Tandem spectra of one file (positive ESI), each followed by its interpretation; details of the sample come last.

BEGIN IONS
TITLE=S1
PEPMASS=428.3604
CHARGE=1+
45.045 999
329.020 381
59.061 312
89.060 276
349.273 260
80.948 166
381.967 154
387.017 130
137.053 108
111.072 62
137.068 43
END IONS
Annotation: Low-mass fragments fit 89.060 C4H9O2+, 59.061 C2H7N2+. Commonly read as 89.060 (polyethylene glycol unit), though other structures fit. RT = 3300 s

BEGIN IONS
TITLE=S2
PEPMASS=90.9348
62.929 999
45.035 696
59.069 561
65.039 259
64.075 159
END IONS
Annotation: Unknown. RT = 3325 s

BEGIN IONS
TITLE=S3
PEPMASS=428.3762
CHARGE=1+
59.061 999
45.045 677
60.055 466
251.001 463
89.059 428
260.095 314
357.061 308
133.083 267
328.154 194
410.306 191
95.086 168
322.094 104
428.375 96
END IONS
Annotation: Low-mass fragments fit 95.086 C7H11+, 89.059 C4H9O2+, 59.061 C2H7N2+. Commonly read as 89.059 (polyethylene glycol unit), though other structures fit. RT = 3358 s

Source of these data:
Species: Homo sapiens
Instrument: 6545 Q-TOF LC/MS
Dose: 10 uL injection
Study: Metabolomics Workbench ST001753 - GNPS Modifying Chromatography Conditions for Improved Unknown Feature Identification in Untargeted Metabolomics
Tags: GNPS
Repository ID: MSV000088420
